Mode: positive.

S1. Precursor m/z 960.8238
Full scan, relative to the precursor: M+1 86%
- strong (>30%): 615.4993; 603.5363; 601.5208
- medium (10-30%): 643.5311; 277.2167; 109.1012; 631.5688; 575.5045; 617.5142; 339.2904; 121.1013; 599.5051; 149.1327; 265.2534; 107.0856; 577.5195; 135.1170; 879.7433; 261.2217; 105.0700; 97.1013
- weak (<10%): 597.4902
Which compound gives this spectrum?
Tentative composition C59H110NO8+. RT 808 s. CE 35.
Annotated peaks: 97.1013: C7H13+; 105.0700: C8H9+; 107.0856: C8H11+; 109.1012: C8H13+; 149.1327: C11H17+; 261.2217: C18H29O+; 265.2534: C18H33O+; 277.2167: C18H29O2+; 339.2904: C21H39O3+; 575.5045: C37H67O4+; 577.5195: C37H69O4+; 599.5051: C39H67O4+; 601.5208: C39H69O4+; 603.5363: C39H71O4+; 615.4993: C39H67O5+; 617.5142: C39H69O5+; 631.5688: C41H75O4+; 643.5311: C41H71O5+; 879.7433: C57H99O6+ (C2H11NO2 lost)

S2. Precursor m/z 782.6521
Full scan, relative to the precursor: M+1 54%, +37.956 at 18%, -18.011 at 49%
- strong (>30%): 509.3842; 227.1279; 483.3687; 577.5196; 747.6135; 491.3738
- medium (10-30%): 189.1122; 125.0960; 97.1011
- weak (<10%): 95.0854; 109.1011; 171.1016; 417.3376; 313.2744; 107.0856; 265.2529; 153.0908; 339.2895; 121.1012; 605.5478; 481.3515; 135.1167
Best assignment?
Tentative composition C46H88NO8+. RT 808 s. CE 35.
Annotated peaks: 95.0854: C7H11+; 97.1011: C7H13+; 107.0856: C8H11+; 109.1011: C8H13+; 125.0960: C8H13O+; 153.0908: C9H13O2+; 171.1016: C9H15O3+; 189.1122: C9H17O4+; 227.1279: C12H19O4+; 265.2529: C18H33O+; 313.2744: C19H37O3+; 339.2895: C21H39O3+; 417.3376: C27H45O3+; 481.3515: C28H49O6+; 483.3687: C28H51O6+; 509.3842: C30H53O6+; 577.5196: C37H69O4+; 747.6135: C46H83O7+ (H2O + NH3 lost)

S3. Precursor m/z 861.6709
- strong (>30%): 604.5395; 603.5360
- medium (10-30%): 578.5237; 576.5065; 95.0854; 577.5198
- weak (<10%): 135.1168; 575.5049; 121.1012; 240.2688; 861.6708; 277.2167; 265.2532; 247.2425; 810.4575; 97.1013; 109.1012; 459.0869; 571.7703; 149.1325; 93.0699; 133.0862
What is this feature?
Tentative composition C44H94NO14+. What was isolated is the M+1 isotope of that ion. The spectrum may be mixed. RT 810 s. CE 35.

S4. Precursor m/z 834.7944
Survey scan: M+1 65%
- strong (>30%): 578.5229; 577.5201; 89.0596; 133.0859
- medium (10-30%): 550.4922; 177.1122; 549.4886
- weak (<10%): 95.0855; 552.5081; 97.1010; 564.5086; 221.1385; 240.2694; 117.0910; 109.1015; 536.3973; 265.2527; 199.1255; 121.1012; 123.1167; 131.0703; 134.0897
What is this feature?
Ion formula C53H104NO5+; adduct and structure open. Likely class: Glycerolipids. RT 812 s. CE 35.
Annotated peaks: 95.0855: C7H11+; 97.1010: C7H13+; 109.1015: C8H13+; 117.0910: C6H13O2+; 240.2694: C16H34N+; 265.2527: C18H33O+; 549.4886: C35H65O4+; 577.5201: C37H69O4+

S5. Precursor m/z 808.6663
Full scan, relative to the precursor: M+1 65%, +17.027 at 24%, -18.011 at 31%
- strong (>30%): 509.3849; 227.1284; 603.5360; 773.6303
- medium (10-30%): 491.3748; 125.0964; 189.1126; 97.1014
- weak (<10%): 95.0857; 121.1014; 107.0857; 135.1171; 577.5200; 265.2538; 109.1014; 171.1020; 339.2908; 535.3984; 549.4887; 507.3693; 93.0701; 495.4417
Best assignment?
Tentative composition C48H90NO8+. RT 814 s. CE 35.
Annotated peaks: 95.0857: C7H11+; 97.1014: C7H13+; 107.0857: C8H11+; 109.1014: C8H13+; 125.0964: C8H13O+; 171.1020: C9H15O3+; 189.1126: C9H17O4+; 227.1284: C12H19O4+; 265.2538: C18H33O+; 491.3748: C30H51O5+; 509.3849: C30H53O6+; 577.5200: C37H69O4+; 603.5360: C39H71O4+; 773.6303: C48H85O7+ (H2O + NH3 lost)

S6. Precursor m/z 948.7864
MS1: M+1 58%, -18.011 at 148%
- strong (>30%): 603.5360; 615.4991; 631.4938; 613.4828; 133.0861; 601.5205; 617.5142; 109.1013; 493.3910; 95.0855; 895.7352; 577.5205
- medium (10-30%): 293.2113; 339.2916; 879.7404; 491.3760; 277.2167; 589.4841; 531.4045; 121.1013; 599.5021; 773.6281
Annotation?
Tentative composition C57H106NO9+. RT 821 s. CE 35.
Annotated peaks: 95.0855: C7H11+; 109.1013: C8H13+; 277.2167: C18H29O2+; 293.2113: C18H29O3+; 339.2916: C24H37N+•; 491.3760: C33H49NO2+•; 493.3910: C30H53O5+; 531.4045: C33H55O5+; 577.5205: C37H69O4+; 589.4841: C37H65O5+; 599.5021: C39H67O4+; 601.5205: C39H69O4+; 603.5360: C39H71O4+; 615.4991: C39H67O5+; 617.5142: C39H69O5+; 631.4938: C39H67O6+; 773.6281: C48H85O7+; 895.7352: C57H99O7+ (2 H2O + NH3 lost)

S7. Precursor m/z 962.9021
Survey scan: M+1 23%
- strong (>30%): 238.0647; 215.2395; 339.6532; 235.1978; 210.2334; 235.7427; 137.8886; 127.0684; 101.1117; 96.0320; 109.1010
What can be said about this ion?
Tentative composition C61H118NO6+. What was isolated is the M+2 isotope of that ion. RT 832 s. CE 35.

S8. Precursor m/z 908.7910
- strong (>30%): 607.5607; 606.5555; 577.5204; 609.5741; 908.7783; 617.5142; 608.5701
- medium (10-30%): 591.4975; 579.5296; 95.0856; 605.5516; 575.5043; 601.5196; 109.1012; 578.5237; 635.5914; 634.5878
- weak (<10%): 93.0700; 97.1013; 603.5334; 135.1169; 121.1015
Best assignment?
Fragments with one fitting formula: 109.1012 C8H13+, 97.1013 C7H13+, 95.0856 C7H11+, 93.0700 C7H9+. The spectrum may be mixed. RT 836 s. CE 35.

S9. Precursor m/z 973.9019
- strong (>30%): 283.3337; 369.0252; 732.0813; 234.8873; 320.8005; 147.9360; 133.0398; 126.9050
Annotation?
Tentative composition C62H118NO6+. What was isolated is the M+1 isotope of that ion. RT 836 s. CE 35.

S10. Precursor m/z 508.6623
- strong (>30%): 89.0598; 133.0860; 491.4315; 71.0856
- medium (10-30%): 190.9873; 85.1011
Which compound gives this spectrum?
Fragments with one fitting formula: 133.0860 C6H13O3+, 89.0598 C4H9O2+, 85.1011 C6H13+, 71.0856 C5H11+. The spectrum may be mixed. RT 854 s. CE 35.

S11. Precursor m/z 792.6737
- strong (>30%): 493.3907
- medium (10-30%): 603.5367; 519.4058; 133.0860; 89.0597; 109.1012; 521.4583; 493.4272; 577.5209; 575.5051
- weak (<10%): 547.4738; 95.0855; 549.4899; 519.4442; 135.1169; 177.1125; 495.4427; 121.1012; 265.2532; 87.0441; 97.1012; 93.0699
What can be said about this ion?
Tentative composition C48H90NO7+. The spectrum may be mixed. RT 858 s. CE 35.
Annotated peaks: 95.0855: C7H11+; 109.1012: C8H13+; 265.2532: C18H33O+; 493.3907: C30H53O5+; 493.4272: C31H57O4+; 495.4427: C31H59O4+; 519.4058: C32H55O5+; 521.4583: C33H61O4+; 547.4738: C35H63O4+; 549.4899: C35H65O4+; 575.5051: C37H67O4+; 577.5209: C37H69O4+; 603.5367: C39H71O4+

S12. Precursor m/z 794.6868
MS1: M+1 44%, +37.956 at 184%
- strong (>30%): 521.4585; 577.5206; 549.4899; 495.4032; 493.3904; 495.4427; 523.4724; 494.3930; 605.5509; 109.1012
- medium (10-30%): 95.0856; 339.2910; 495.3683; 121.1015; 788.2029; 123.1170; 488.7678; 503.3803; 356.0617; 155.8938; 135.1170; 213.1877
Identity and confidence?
Fragments with one fitting formula: 123.1170 C9H15+, 109.1012 C8H13+, 95.0856 C7H11+. RT 858 s. CE 35.

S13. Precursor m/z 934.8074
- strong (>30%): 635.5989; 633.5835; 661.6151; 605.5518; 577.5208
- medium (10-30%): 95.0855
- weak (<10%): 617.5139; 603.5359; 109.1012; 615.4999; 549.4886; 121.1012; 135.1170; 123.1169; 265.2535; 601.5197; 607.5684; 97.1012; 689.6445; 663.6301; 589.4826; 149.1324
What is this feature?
Tentative composition C57H108NO8+. The spectrum may be mixed. RT 860 s. CE 35.
Annotated peaks: 95.0855: C7H11+; 97.1012: C7H13+; 109.1012: C8H13+; 123.1169: C9H15+; 265.2535: C18H33O+; 549.4886: C35H65O4+; 577.5208: C37H69O4+; 601.5197: C39H69O4+; 603.5359: C39H71O4+; 605.5518: C39H73O4+; 607.5684: C39H75O4+; 617.5139: C39H69O5+; 633.5835: C41H77O4+; 635.5989: C41H79O4+; 661.6151: C43H81O4+; 689.6445: C45H85O4+

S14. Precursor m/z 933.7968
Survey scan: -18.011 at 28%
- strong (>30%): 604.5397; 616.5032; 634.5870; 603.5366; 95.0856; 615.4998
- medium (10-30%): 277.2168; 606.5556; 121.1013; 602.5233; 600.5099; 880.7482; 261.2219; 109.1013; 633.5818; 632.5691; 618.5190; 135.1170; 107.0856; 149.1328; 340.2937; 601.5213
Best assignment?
Ion formula C57H106NO8+; adduct and structure open. Likely class: Glycerolipids. What was isolated is the M+1 isotope of that ion. RT 861 s. CE 35.

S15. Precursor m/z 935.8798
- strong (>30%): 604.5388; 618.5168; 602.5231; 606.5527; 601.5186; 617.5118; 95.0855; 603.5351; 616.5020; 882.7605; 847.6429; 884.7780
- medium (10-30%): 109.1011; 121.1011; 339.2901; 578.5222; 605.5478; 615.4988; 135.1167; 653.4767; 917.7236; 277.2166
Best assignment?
Fragments with one fitting formula: 109.1011 C8H13+, 95.0855 C7H11+. The spectrum may be mixed. RT 862 s. CE 35.

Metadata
Sample origin: Homo sapiens
MS platform: Obitrap ID-X Tribrid
This injection: time: 2-10 days (fresh, pre-placement); clinical group: deceased body donor; method: reversed-phase C18, positive ESI, lipidomics; material: tibial bone; decomposition stage: Fresh
Title: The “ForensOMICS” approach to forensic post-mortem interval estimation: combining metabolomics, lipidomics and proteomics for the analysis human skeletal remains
